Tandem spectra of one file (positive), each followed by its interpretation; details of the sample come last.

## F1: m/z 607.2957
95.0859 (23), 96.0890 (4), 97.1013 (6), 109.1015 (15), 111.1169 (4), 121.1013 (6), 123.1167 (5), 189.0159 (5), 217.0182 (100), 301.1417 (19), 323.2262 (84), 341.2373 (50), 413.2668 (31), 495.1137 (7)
By mass alone: 121.1013 C9H13+, 109.1015 C8H13+, 97.1013 C7H13+, 95.0859 C7H11+. Formula: undetermined. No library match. RT = 30.3 min

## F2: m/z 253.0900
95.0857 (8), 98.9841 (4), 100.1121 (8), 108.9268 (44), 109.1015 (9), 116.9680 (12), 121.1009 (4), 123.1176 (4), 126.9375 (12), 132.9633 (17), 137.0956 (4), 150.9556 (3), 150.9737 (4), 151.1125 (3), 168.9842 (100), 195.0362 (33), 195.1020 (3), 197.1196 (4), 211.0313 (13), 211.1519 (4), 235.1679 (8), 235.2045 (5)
By mass alone: 109.1015 C8H13+, 95.0857 C7H11+. Formula: undetermined. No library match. RT = 30.8 min

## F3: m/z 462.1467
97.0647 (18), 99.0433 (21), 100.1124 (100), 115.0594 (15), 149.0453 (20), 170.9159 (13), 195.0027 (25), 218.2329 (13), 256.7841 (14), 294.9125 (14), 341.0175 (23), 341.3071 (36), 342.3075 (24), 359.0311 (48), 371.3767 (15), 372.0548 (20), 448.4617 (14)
By mass alone: 100.1124 C6H14N+, 97.0647 C6H9O+. Formula: undetermined. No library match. RT = 31.0 min

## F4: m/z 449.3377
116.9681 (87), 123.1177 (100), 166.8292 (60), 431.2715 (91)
Ion formula probably C26H45N2O4+. This scan alone may not settle the call. RT = 31.1 min

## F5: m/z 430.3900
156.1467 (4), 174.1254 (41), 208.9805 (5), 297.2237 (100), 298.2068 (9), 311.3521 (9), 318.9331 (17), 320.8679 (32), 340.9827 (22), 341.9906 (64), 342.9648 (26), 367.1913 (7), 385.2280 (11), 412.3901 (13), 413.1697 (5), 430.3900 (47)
The ion is C25H52NO4+. This scan alone may not settle the call. Much of the strong signal is not assigned to this ion. RT = 31.2 min

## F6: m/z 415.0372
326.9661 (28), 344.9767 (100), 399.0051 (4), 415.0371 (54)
Reads as inorganic or metal-containing ion. RT = 31.4 min

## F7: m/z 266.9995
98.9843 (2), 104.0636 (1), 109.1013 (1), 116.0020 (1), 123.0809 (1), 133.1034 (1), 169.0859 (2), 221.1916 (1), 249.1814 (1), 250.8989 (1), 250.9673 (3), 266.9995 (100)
Reads as inorganic or metal-containing ion. This scan alone may not settle the call. RT = 31.5 min

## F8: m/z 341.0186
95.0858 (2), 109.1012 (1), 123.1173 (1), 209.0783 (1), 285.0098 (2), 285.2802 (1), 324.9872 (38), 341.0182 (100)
By mass alone: 95.0858 C7H11+. Tentative formulas, best first: C10H15O9P2+ (score 0.45, explains 62%). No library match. RT = 31.6 min

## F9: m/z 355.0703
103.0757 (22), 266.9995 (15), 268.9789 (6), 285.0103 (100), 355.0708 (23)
Reads as siloxane background ion. RT = 32.0 min

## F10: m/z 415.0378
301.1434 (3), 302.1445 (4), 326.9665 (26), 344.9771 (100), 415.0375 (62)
Reads as inorganic or metal-containing ion. RT = 32.5 min

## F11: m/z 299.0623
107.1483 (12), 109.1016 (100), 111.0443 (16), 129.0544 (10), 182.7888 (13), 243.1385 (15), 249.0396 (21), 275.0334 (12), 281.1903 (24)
By mass alone: 111.0443 C6H7O2+. Formula: undetermined. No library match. RT = 32.9 min

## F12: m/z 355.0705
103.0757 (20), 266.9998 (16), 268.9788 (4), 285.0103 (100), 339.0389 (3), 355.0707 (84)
Reads as siloxane background ion. RT = 33.0 min

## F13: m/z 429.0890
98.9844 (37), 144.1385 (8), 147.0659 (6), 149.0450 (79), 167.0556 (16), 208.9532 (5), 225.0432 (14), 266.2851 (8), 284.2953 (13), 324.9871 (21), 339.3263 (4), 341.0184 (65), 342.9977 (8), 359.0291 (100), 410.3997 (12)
Reads as siloxane background ion. RT = 33.0 min

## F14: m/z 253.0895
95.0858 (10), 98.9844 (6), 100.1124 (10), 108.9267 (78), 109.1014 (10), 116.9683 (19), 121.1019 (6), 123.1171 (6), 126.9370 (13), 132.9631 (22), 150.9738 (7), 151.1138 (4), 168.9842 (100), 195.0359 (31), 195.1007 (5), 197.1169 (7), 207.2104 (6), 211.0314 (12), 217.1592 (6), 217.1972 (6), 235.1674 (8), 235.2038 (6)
By mass alone: 123.1171 C9H15+, 121.1019 C9H13+, 109.1014 C8H13+, 95.0858 C7H11+. Formula: undetermined. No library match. RT = 33.2 min

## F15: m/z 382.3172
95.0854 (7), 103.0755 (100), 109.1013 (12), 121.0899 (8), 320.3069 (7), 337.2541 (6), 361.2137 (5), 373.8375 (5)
By mass alone: 109.1013 C8H13+, 103.0755 C5H11O2+, 95.0854 C7H11+. Formula: undetermined. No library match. RT = 33.2 min

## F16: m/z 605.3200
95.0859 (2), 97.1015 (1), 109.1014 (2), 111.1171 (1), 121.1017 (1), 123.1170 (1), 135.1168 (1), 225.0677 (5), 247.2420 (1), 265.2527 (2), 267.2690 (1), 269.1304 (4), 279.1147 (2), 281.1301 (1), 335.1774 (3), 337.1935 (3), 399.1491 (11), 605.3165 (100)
By mass alone: 135.1168 C10H15+, 123.1170 C9H15+, 121.1017 C9H13+, 111.1171 C8H15+, 109.1014 C8H13+, 97.1015 C7H13+, 95.0859 C7H11+. Formula: undetermined. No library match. RT = 33.3 min

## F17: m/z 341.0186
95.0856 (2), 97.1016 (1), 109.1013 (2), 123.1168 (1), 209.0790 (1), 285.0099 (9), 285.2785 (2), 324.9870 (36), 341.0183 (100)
By mass alone: 109.1013 C8H13+, 95.0856 C7H11+. Tentative formulas, best first: C10H15O9P2+ (score 0.35, explains 54%). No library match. RT = 33.3 min

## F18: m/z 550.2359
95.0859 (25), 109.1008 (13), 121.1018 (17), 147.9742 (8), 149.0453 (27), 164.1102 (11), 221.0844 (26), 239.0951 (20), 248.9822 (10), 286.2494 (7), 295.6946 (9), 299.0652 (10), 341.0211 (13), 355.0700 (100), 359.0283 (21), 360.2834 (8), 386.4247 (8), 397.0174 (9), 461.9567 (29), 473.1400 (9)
By mass alone: 121.1018 C9H13+, 109.1008 C8H13+, 95.0859 C7H11+. Formula: undetermined. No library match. RT = 33.4 min

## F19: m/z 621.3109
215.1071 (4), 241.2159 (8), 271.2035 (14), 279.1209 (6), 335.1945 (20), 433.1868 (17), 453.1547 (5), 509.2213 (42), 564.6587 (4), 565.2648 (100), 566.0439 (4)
The ion is C33H51O7P2+. This scan alone may not settle the call. RT = 33.5 min

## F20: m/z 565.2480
147.1167 (3), 159.0806 (14, C11H11O+), 175.0160 (6, C6H8O4P+), 193.0412 (7), 197.1331 (3), 213.1639 (9, C16H21+), 215.1432 (42, C15H19O+), 223.0521 (78, C11H12O3P+), 231.0788 (4, C10H16O4P+), 241.0627 (11, C11H14O4P+), 243.1741 (8, C17H23O+), 271.2061 (48, C19H27O+), 279.1149 (67, C15H20O3P+), 297.1258 (9, C15H22O4P+), 321.0288 (3), 335.1773 (23, C19H28O3P+), 377.0919 (23, C15H23O7P2+), 397.0611 (13, C17H19O7P2+), 453.1232 (62, C21H27O7P2+), 509.1854 (100, C25H35O7P2+ loss of C4H8), 565.2485 (67, C29H43O7P2+ precursor)
Ion formula probably C29H43O7P2+. RT = 33.6 min

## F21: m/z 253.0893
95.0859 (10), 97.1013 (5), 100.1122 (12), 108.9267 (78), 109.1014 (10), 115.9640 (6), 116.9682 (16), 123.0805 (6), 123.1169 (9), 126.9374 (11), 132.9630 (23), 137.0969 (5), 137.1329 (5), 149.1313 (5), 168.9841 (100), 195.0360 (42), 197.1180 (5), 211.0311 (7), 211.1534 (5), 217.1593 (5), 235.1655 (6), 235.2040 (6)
By mass alone: 123.1169 C9H15+, 123.0805 C8H11O+, 109.1014 C8H13+, 97.1013 C7H13+, 95.0859 C7H11+. Formula: undetermined. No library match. RT = 34.6 min

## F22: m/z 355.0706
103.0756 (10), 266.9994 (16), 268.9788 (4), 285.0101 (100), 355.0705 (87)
Reads as siloxane background ion. RT = 34.7 min

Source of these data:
Organism: Mus musculus
Acquired on: LTQ Orbitrap Velos
Study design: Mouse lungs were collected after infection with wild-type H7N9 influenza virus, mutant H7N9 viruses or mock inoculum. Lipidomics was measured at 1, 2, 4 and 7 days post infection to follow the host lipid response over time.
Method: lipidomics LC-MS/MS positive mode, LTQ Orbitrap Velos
Material: lung
Time: 2 days
Treatment: mock infection (PBS)
Data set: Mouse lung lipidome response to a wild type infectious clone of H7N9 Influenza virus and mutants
Keywords: omics, lipidomics, H7N9
MassIVE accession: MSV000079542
